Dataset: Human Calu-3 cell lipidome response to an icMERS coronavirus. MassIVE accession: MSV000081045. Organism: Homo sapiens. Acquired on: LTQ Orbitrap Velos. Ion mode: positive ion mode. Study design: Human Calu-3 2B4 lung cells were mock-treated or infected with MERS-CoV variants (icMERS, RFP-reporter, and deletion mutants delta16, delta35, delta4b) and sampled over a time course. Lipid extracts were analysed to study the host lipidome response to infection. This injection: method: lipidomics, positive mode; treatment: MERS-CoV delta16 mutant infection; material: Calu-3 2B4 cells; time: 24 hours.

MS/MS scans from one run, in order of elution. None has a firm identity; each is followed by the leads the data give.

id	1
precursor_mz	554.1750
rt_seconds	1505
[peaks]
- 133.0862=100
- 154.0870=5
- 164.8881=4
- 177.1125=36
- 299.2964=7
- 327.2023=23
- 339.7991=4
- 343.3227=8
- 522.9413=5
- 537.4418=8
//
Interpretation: Small ions: 154.0870 C8H12NO2+, 133.0862 C6H13O3+. No confident formula. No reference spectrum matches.

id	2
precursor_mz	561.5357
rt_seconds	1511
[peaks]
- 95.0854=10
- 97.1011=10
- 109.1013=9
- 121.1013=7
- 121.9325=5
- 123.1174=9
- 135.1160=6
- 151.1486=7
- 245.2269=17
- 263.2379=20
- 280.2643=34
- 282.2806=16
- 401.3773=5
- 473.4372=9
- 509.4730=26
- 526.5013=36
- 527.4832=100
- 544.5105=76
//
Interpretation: Ion C36H69N2O2+, likely [M+H]+ of C36H68N2O2; structure open.
Assigned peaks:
95.0854 C7H11+
97.1011 C7H13+
109.1013 C8H13+
121.1013 C9H13+
123.1174 C9H15+
151.1486 C11H19+
245.2269 C18H29+
263.2379 C18H31O+
280.2643 C18H34NO+
282.2806 C18H36NO+
401.3773 C28H49O+ (C8H20N2O lost)
473.4372 C32H57O2+ (C4H12N2 lost)
526.5013 C36H64NO+ (H2O + NH3 lost)
544.5105 C36H66NO2+ (NH3 lost)

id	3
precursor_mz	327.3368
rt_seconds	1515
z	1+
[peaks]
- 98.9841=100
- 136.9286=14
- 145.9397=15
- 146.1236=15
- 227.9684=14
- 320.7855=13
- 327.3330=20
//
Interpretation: Ion formula C20H43N2O+; adduct and structure open. A better scan would help confirm this.

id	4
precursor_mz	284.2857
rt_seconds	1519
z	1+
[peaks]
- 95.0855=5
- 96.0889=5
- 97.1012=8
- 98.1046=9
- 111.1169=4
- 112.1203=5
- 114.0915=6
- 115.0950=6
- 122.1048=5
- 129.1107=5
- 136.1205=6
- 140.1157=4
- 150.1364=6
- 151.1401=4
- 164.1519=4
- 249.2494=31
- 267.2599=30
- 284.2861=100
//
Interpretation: Losses from the precursor: NH3 to 267.2599, H2O + NH3 to 249.2494. No confident formula. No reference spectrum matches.

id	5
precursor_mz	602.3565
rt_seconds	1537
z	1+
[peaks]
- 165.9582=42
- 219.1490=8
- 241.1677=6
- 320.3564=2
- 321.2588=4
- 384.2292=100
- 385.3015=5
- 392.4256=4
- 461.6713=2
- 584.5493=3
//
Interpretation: Likely Cn1c(=O)n(Cc2cc(C(C)(C)C)c(O)c(C(C)(C)C)c2)c(=O)n(Cc2cc(C(C)(C)C)c(O)c(C(C)(C)C)c2)c1=O (C34H49N3O5, [M+Na]+). Class: Benzene and substituted derivatives. A better scan would help confirm this.
Assigned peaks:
219.1490 C13H19N2O+
241.1677 C14H22N2Na+
321.2588 C24H33+
Ranked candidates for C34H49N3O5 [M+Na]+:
Cn1c(=O)n(Cc2cc(C(C)(C)C)c(O)c(C(C)(C)C)c2)c(=O)n(Cc2cc(C(C)(C)C)c(O)c(C(C)(C)C)c2)c1=O, p=0.73
something else, p=0.27

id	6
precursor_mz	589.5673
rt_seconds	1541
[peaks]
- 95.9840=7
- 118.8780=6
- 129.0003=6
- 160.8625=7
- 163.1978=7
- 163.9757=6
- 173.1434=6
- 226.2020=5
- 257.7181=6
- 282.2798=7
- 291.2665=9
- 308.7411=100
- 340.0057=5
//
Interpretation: Tentative composition C38H73N2O2+. A better scan would help confirm this. Some main peaks are unassigned, so the spectrum may be mixed.

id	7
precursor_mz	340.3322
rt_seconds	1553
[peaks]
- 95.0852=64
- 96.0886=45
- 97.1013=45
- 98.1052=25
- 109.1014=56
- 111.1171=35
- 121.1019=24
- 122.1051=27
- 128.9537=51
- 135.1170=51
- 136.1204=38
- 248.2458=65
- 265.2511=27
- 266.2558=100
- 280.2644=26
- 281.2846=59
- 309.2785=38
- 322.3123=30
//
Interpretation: Small ions: 135.1170 C10H15+, 121.1019 C9H13+, 111.1171 C8H15+, 109.1014 C8H13+, 97.1013 C7H13+, 95.0852 C7H11+. No confident formula. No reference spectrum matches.

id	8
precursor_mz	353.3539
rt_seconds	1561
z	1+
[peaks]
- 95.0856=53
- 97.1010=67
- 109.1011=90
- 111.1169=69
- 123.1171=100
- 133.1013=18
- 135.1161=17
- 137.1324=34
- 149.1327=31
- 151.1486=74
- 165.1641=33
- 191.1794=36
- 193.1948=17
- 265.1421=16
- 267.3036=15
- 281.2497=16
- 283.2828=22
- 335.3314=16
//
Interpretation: Tentative composition C22H45N2O+. A better scan would help confirm this.
Assigned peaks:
95.0856 C7H11+
97.1010 C7H13+
109.1011 C8H13+
111.1169 C8H15+
123.1171 C9H15+
133.1013 C10H13+
135.1161 C10H15+
137.1324 C10H17+
149.1327 C11H17+
151.1486 C11H19+
165.1641 C12H21+ (C10H24N2O lost)
191.1794 C14H23+ (C8H22N2O lost)
193.1948 C14H25+ (C8H20N2O lost)

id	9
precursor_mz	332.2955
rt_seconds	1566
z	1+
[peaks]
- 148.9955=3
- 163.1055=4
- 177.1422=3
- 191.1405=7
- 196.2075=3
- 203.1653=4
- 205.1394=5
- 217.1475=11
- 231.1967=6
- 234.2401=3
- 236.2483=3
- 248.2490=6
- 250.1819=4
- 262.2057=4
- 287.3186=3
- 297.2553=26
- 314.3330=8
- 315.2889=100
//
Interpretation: Tentative composition C22H38NO+. A better scan would help confirm this.

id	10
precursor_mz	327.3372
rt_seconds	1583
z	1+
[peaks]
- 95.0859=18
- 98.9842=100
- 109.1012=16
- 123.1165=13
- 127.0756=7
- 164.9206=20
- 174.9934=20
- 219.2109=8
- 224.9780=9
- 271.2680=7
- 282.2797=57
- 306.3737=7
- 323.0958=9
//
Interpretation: Tentative composition C20H43N2O+. Another ion of the same compound would help confirm this.

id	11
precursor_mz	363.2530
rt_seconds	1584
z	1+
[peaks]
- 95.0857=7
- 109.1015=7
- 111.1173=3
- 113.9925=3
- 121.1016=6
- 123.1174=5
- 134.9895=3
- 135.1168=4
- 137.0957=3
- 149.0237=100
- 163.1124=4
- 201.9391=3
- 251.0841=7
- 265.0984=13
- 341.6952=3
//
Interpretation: [M+H]+ of C22H34O4; a weak lead is Diheptyl phthalate, CCCCCCCOC(=O)c1ccccc1C(=O)OCCCCCCC or something close to it.
Assigned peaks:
95.0857 C7H11+
109.1015 C8H13+
121.1016 C9H13+
123.1174 C9H15+
135.1168 C10H15+
149.0237 C8H5O3+
163.1124 C11H15O+

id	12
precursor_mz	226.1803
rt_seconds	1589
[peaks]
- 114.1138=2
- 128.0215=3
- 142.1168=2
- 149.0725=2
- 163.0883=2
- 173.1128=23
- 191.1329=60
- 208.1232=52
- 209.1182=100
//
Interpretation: Ion formula C13H24NO2+; adduct and structure open. A better scan would help confirm this. Some main peaks are unassigned, so the spectrum may be mixed.

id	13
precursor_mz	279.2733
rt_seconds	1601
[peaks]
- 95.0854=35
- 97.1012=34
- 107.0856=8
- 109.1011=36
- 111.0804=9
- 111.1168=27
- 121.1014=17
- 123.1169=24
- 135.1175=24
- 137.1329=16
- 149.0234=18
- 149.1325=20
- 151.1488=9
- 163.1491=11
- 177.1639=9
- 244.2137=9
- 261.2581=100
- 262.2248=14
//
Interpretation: No confident formula. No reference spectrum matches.

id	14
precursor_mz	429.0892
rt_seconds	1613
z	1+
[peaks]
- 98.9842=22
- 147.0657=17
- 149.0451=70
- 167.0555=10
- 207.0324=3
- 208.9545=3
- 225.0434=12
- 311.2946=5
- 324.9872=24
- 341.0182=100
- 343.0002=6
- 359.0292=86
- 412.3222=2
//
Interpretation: Likely siloxane background ion.

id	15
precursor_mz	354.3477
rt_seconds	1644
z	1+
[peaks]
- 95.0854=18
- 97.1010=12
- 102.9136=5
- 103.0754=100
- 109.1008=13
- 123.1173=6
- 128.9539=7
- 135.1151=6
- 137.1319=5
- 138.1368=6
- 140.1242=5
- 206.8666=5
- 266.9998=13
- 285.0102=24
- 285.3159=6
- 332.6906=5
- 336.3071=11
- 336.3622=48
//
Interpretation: Small ions: 123.1173 C9H15+, 109.1008 C8H13+, 103.0754 C5H11O2+, 97.1010 C7H13+, 95.0854 C7H11+. No confident formula. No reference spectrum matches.
